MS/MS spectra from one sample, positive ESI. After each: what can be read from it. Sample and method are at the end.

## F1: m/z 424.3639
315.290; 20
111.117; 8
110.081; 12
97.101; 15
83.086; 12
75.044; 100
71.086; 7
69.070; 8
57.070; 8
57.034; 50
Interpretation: C22H50NO6+; most likely C22H46O6 as [M+NH4]+. No structure assigned. Retention time: 5.6 min.
Candidates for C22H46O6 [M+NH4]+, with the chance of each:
- 3-[16-(2,3-dihydroxypropoxy)hexadecoxy]propane-1,2-diol, OCC(O)COCCCCCCCCCCCCCCCCOCC(O)CO 26%
- not listed 74%
Fragment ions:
- 315.290 C19H39O3+
- 111.117 C8H15+
- 97.101 C7H13+
- 83.086 C6H11+
- 75.044 C3H7O2+
- 71.086 C5H11+
- 69.070 C5H9+
- 57.070 C4H9+
- 57.034 C3H5O+

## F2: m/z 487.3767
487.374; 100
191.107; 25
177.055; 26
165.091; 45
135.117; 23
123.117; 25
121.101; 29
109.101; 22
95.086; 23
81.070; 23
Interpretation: Low-mass fragments fit 165.091 C10H13O2+, 123.117 C9H15+, 109.101 C8H13+, 95.086 C7H11+, 81.070 C6H9+. Ranked ion formulas (unconfirmed): C29H52NaO4+ (96% of fragment height). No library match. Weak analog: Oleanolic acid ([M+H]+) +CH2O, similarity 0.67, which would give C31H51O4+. Retention time: 5.7 min.

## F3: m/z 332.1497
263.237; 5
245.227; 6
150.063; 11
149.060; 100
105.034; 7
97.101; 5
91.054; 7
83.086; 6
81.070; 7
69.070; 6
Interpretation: [M+NH4]+ of C18H18O5; probably Diethylene glycol dibenzoate, O=C(OCCOCCOC(=O)c1ccccc1)c1ccccc1 or a near isomer. Likely class: Benzene and substituted derivatives. Retention time: 5.7 min.
Candidates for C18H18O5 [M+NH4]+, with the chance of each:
- Diethylene glycol dibenzoate, O=C(OCCOCCOC(=O)c1ccccc1)c1ccccc1 45%
- not listed 55%
Fragment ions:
- 149.060 C9H9O2+
- 105.034 C7H5O+
- 97.101 C7H13+
- 91.054 C7H7+
- 83.086 C6H11+
- 81.070 C6H9+
- 69.070 C5H9+

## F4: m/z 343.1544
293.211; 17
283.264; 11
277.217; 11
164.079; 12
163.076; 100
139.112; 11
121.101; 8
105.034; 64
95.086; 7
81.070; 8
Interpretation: [M+H]+ of C20H22O5; best candidate, uncertain: Di(propylene glycol) dibenzoate, CC(COCC(C)OC(=O)c1ccccc1)OC(=O)c1ccccc1. Likely class: Benzene and substituted derivatives. This scan alone may not settle the call. Retention time: 5.7 min.
Candidates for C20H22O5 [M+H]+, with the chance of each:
- Di(propylene glycol) dibenzoate, CC(COCC(C)OC(=O)c1ccccc1)OC(=O)c1ccccc1 52%
- 2-(2-benzoyloxypropoxy)propyl benzoate, CC(COC(=O)c1ccccc1)OCC(C)OC(=O)c1ccccc1 12%
- 1-(1-benzoyloxypropoxy)propyl benzoate, CCC(OC(=O)c1ccccc1)OC(CC)OC(=O)c1ccccc1 7%
- 3-(3-benzoyloxypropoxy)propyl benzoate, O=C(OCCCOCCCOC(=O)c1ccccc1)c1ccccc1 7%
- 2-(1-benzoyloxypropan-2-yloxy)propyl benzoate, CC(COC(=O)c1ccccc1)OC(C)COC(=O)c1ccccc1 4%
- not listed 18%
Fragment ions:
- 163.076 C10H11O2+
- 139.112 C9H15O+
- 105.034 C7H5O+
- 95.086 C7H11+
- 81.070 C6H9+

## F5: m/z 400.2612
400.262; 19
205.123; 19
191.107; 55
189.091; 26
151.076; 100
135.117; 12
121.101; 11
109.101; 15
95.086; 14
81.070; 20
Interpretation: Ranked ion formulas (unconfirmed): C21H39NO4P+ (97% of fragment height). Assuming C21H39NO4P+: assigned ions: 109.101 C8H13+, 95.086 C7H11+, 81.070 C6H9+. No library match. Retention time: 5.7 min.

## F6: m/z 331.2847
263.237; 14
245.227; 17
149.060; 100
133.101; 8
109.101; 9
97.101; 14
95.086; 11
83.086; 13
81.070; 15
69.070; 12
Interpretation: C19H39O4+; most likely C19H38O4 as [M+H]+. No structure assigned. Retention time: 5.7 min.

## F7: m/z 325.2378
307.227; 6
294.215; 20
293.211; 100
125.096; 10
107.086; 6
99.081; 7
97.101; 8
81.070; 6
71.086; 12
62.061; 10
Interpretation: Tentatively the lipid FA 18:3;O2 methyl ester (C19H32O4, [M+H]+). Retention time: 5.7 min.
Fragment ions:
- 307.227 C19H31O3+ (loss of H2O)
- 293.211 C18H29O3+ (loss of CH4O)
- 125.096 C8H13O+
- 107.086 C8H11+
- 99.081 C6H11O+
- 97.101 C7H13+
- 81.070 C6H9+
- 71.086 C5H11+

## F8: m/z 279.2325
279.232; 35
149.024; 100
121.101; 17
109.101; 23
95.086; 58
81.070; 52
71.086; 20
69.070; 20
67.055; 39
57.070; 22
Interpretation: The ion is C18H31O2+. Likely class: Fatty Acyls. Possibly formed in the source. Retention time: 5.7 min.
Fragment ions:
- 279.232 C18H31O2+ (precursor)
- 109.101 C8H13+
- 95.086 C7H11+
- 81.070 C6H9+
- 71.086 C5H11+
- 69.070 C5H9+
- 67.055 C5H7+
- 57.070 C4H9+

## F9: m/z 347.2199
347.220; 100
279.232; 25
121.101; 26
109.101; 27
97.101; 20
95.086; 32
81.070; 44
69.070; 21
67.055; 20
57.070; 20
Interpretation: Ion formula probably C19H32NaO4+. Retention time: 5.7 min.
Fragment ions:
- 347.220 C19H32NaO4+ (precursor)
- 279.232 C18H31O2+ (loss of CHNaO2)
- 109.101 C8H13+
- 97.101 C7H13+
- 95.086 C7H11+
- 81.070 C6H9+
- 69.070 C5H9+
- 67.055 C5H7+
- 57.070 C4H9+

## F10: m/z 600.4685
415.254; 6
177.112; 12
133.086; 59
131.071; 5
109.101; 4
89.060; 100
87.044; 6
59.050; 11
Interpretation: [M+NH4]+ of C30H62O10; probably Polidocanol, CCCCCCCCCCCCOCCOCCOCCOCCOCCOCCOCCOCCOCCO or a near isomer. Likely class: Organooxygen compounds. Retention time: 5.7 min.
Candidates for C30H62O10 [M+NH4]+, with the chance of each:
- Polidocanol, CCCCCCCCCCCCOCCOCCOCCOCCOCCOCCOCCOCCOCCO 82%
- not listed 18%
Fragment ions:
- 415.254 C18H39O10+
- 177.112 C8H17O4+
- 131.071 C6H11O3+
- 109.101 C8H13+
- 89.060 C4H9O2+
- 87.044 C4H7O2+
- 59.050 C3H7O+

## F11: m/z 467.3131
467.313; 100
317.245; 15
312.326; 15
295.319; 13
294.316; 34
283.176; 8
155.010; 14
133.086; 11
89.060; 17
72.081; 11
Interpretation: Low-mass fragments fit 89.060 C4H9O2+, 72.081 C4H10N+. Often a marker: 89.060 (polyethylene glycol unit); isomers are possible. Formula: undetermined. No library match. Retention time: 5.8 min.

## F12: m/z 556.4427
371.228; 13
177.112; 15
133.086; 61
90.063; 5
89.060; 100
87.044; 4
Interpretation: [M+NH4]+ of C28H58O9; probably Octaethylene glycol monododecyl ether, CCCCCCCCCCCCOCCOCCOCCOCCOCCOCCOCCOCCO or a near isomer. Likely class: Organooxygen compounds. Retention time: 5.8 min.
Candidates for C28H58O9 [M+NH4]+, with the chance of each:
- Octaethylene glycol monododecyl ether, CCCCCCCCCCCCOCCOCCOCCOCCOCCOCCOCCOCCO 74%
- not listed 26%
Fragment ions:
- 371.228 C16H35O9+
- 177.112 C8H17O4+
- 89.060 C4H9O2+
- 87.044 C4H7O2+

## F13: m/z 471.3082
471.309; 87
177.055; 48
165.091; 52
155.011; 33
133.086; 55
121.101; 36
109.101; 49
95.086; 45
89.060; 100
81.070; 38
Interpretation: Ion formula probably C24H48KO6+. Another ion of the same compound would help confirm this. Retention time: 5.8 min.
Fragment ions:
- 471.309 C24H48KO6+ (precursor)
- 165.091 C10H13O2+
- 155.011 C5H8KO3+
- 109.101 C8H13+
- 95.086 C7H11+
- 81.070 C6H9+

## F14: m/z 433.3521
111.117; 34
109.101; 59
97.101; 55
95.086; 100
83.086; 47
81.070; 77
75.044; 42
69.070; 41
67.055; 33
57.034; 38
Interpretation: C24H49O6+; most likely C24H48O6 as [M+H]+. No structure assigned. Retention time: 5.8 min.
Fragment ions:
- 111.117 C8H15+
- 109.101 C8H13+
- 97.101 C7H13+
- 95.086 C7H11+
- 83.086 C6H11+
- 81.070 C6H9+
- 75.044 C3H7O2+
- 69.070 C5H9+
- 67.055 C5H7+
- 57.034 C3H5O+

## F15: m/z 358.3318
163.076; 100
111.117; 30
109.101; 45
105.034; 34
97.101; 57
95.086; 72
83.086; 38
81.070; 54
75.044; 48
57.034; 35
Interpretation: The ion is C21H44NO3+. Retention time: 5.8 min.
Fragment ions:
- 111.117 C8H15+
- 109.101 C8H13+
- 97.101 C7H13+
- 95.086 C7H11+
- 83.086 C6H11+
- 81.070 C6H9+
- 75.044 C3H7O2+
- 57.034 C3H5O+

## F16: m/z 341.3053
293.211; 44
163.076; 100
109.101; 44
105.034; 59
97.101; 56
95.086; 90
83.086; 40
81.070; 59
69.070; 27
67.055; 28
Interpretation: The ion is C21H41O3+. Retention time: 5.8 min.
Fragment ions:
- 109.101 C8H13+
- 97.101 C7H13+
- 95.086 C7H11+
- 83.086 C6H11+
- 81.070 C6H9+
- 69.070 C5H9+
- 67.055 C5H7+

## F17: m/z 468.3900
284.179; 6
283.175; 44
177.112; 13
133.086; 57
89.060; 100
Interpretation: C24H54NO7+; most likely C24H50O7 as [M+NH4]+. No structure assigned. Likely class: Organooxygen compounds. Retention time: 5.8 min.
Candidates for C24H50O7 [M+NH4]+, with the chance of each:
- Hexaethylene glycol monododecyl ether, CCCCCCCCCCCCOCCOCCOCCOCCOCCOCCO 15%
- CCCCCCCCCCC(C)OCCOCCOCCOCCOCCOCCO (in silico) 5%
- CCCCCCCC(CCCC)OCCOCCOCCOCCOCCOCCO 4%
- not listed 76%
Fragment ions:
- 283.175 C12H27O7+

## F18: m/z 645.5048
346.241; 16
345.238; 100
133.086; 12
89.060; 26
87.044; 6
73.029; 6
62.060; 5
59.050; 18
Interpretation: Low-mass fragments fit 89.060 C4H9O2+, 87.044 C4H7O2+, 73.029 C3H5O2+, 59.050 C3H7O+. Often a marker: 89.060 (polyethylene glycol unit); isomers are possible. Ranked ion formulas (unconfirmed): C35H69N2O8+ (97% of fragment height). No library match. Retention time: 5.8 min.

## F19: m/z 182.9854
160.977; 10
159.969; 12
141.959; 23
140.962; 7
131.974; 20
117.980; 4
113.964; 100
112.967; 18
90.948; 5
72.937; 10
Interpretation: Likely inorganic or metal-containing ion. Retention time: 5.8 min.

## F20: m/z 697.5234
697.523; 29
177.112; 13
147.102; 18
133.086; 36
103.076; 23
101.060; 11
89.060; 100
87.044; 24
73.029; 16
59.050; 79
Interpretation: Ion formula probably C36H69N6O7+. This spectrum alone may not be enough to confirm it. Retention time: 5.8 min.
Candidates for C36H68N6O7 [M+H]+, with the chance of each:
- CC(C)CC(N)C(=O)NC(CC(C)C)C(=O)NC(CC(C)C)C(=O)NC(CC(C)C)C(=O)NC(CC(C)C)C(=O)NC(CC(C)C)C(=O)O 15%
- not listed 85%
Fragment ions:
- 697.523 C36H69N6O7+ (precursor)
- 147.102 C7H15O3+
- 103.076 C5H11O2+
- 101.060 C5H9O2+
- 87.044 C4H7O2+
- 73.029 C3H5O2+
- 59.050 C3H7O+

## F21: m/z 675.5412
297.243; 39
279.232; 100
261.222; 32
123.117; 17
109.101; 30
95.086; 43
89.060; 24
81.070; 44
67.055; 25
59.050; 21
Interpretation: Ranked ion formulas (unconfirmed): C38H75O9+ (96% of fragment height). If right, neutral C38H74O9, [M+H]+. Assuming C38H75O9+: fragment formulas: 297.243 C18H33O3+, 279.232 C18H31O2+, 261.222 C18H29O+, 123.117 C9H15+, 109.101 C8H13+, 95.086 C7H11+, 81.070 C6H9+, 67.055 C5H7+, 59.050 C3H7O+. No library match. Retention time: 5.8 min.

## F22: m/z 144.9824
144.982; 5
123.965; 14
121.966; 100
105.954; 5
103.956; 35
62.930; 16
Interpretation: Likely inorganic or metal-containing ion. Retention time: 5.8 min.

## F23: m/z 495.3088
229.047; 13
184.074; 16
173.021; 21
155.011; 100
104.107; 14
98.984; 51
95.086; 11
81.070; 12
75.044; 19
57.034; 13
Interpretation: C24H48O8P+; most likely C24H47O8P as [M+H]+. No structure assigned. Likely class: Glycerophospholipids. Retention time: 5.8 min.
Fragment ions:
- 229.047 C6H14O7P+
- 184.074 C9H12O4+•
- 173.021 C3H10O6P+
- 155.011 C3H8O5P+
- 98.984 H4O4P+
- 95.086 C7H11+
- 81.070 C6H9+
- 75.044 C3H7O2+
- 57.034 C3H5O+

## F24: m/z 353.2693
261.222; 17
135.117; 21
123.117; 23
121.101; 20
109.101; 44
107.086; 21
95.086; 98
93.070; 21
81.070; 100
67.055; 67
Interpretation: Tentatively the lipid MG 18:3 (C21H36O4, [M+H]+). Retention time: 5.9 min.
Fragment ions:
- 261.222 C18H29O+ (loss of C3H8O3)
- 123.117 C9H15+
- 109.101 C8H13+
- 107.086 C8H11+
- 95.086 C7H11+
- 93.070 C7H9+
- 81.070 C6H9+
- 67.055 C5H7+

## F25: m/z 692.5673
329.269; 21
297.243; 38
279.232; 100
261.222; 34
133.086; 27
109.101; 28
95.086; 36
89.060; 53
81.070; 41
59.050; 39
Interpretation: Ion formula probably C38H78NO9+. Retention time: 5.9 min.
Fragment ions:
- 329.269 C19H37O4+
- 297.243 C18H33O3+
- 279.232 C18H31O2+
- 261.222 C18H29O+
- 109.101 C8H13+
- 95.086 C7H11+
- 81.070 C6H9+
- 59.050 C3H7O+

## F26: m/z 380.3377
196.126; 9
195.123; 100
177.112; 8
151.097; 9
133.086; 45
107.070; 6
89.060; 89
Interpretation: Tentatively 3,6,9,12-Tetraoxatetracosan-1-ol, CCCCCCCCCCCCOCCOCCOCCOCCO or a related isomer (C20H42O5, [M+NH4]+). Likely class: Organooxygen compounds. Retention time: 5.9 min.
Candidates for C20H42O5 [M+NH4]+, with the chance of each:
- 3,6,9,12-Tetraoxatetracosan-1-ol, CCCCCCCCCCCCOCCOCCOCCOCCO 69%
- 2-[2-[2-(2-dodecan-2-yloxyethoxy)ethoxy]ethoxy]ethanol, CCCCCCCCCCC(C)OCCOCCOCCOCCO 9%
- 2-[2-[2-(2-dodecan-3-yloxyethoxy)ethoxy]ethoxy]ethanol, CCCCCCCCCC(CC)OCCOCCOCCOCCO 6%
- not listed 16%
Fragment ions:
- 195.123 C8H19O5+
- 151.097 C6H15O4+
- 107.070 C4H11O3+

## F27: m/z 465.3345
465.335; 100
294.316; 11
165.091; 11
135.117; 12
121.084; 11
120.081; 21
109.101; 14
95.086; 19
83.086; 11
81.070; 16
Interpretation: Low-mass fragments fit 165.091 C10H13O2+, 120.081 C8H10N+, 109.101 C8H13+, 95.086 C7H11+, 83.086 C6H11+, 81.070 C6H9+. Often a marker: 120.081 (phenylalanine immonium); isomers are possible. Formula: undetermined. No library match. Retention time: 5.9 min.

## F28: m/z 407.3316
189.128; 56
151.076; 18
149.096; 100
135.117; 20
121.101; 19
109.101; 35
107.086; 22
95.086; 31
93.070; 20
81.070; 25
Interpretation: Ion formula probably C29H43O+. Another ion of the same compound would help confirm this. Retention time: 5.9 min.
Fragment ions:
- 189.128 C13H17O+
- 149.096 C10H13O+
- 109.101 C8H13+
- 107.086 C8H11+
- 95.086 C7H11+
- 93.070 C7H9+
- 81.070 C6H9+

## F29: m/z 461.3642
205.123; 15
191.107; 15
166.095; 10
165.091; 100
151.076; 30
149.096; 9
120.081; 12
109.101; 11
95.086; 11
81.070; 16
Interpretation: Ranked ion formulas (unconfirmed): C29H49O4+ (84% of fragment height). Assuming C29H49O4+: peaks explained: 205.123 C13H17O2+, 191.107 C12H15O2+, 165.091 C10H13O2+, 151.076 C9H11O2+, 149.096 C10H13O+, 109.101 C8H13+, 95.086 C7H11+, 81.070 C6H9+. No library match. Retention time: 5.9 min.

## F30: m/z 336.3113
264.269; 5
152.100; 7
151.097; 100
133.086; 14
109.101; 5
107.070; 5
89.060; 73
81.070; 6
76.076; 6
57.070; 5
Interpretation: [M+NH4]+ of C18H38O4; probably Triethylene Glycol Monododecyl Ether, CCCCCCCCCCCCOCCOCCOCCO or a near isomer. Likely class: Organooxygen compounds. Retention time: 5.9 min.
Candidates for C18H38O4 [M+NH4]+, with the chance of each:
- Triethylene Glycol Monododecyl Ether, CCCCCCCCCCCCOCCOCCOCCO 50%
- not listed 50%
Fragment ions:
- 264.269 C18H34N+ (loss of H8O4)
- 151.097 C6H15O4+
- 109.101 C8H13+
- 107.070 C4H11O3+
- 81.070 C6H9+
- 57.070 C4H9+

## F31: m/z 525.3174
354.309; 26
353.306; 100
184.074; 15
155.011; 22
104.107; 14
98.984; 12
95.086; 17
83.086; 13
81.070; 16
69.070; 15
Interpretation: Tentatively the lipid LPG 19:1 (C25H49O9P, [M+H]+). Retention time: 5.9 min.
Fragment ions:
- 353.306 C22H41O3+
- 184.074 C9H12O4+•
- 155.011 C3H8O5P+
- 98.984 H4O4P+
- 95.086 C7H11+
- 83.086 C6H11+
- 81.070 C6H9+
- 69.070 C5H9+

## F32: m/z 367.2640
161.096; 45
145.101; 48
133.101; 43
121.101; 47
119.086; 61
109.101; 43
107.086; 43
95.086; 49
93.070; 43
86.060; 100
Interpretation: The ion is C25H35O2+. Likely class: Prenol lipids. Retention time: 5.9 min.
Candidates, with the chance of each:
- CC(C=O)=CC=CC=C(C)C=CC=C(C)C=CC1C(C)=CC(O)CC1(C)C as [M+H]+ 19%
- CC(C=O)=CC=CC=C(C)C=CC=C(C)C=CC1(O)C(C)(C)CCCC1(C)O as [M+H-H2O]+ 8%
- not listed 73%
Fragment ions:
- 161.096 C11H13O+
- 145.101 C11H13+
- 119.086 C9H11+
- 109.101 C8H13+
- 107.086 C8H11+
- 95.086 C7H11+
- 93.070 C7H9+

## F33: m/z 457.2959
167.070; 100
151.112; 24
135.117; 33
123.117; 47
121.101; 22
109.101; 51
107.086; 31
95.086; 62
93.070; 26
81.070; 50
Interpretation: Ion formula probably C28H41O5+. Retention time: 5.9 min.
Fragment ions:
- 167.070 C9H11O3+
- 151.112 C10H15O+
- 123.117 C9H15+
- 109.101 C8H13+
- 107.086 C8H11+
- 95.086 C7H11+
- 93.070 C7H9+
- 81.070 C6H9+

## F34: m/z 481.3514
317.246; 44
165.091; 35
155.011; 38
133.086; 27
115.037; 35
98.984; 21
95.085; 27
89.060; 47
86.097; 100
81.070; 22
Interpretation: Low-mass fragments fit 165.091 C10H13O2+, 95.085 C7H11+, 89.060 C4H9O2+, 86.097 C5H12N+, 81.070 C6H9+. Often a marker: 89.060 (polyethylene glycol unit); isomers are possible. Formula: undetermined. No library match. Retention time: 6.0 min.

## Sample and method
Organism: Mus musculus
MS platform: Q Exactive
Sample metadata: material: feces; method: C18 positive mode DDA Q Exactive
Project: Maternal Infant Mouse Antibiotics
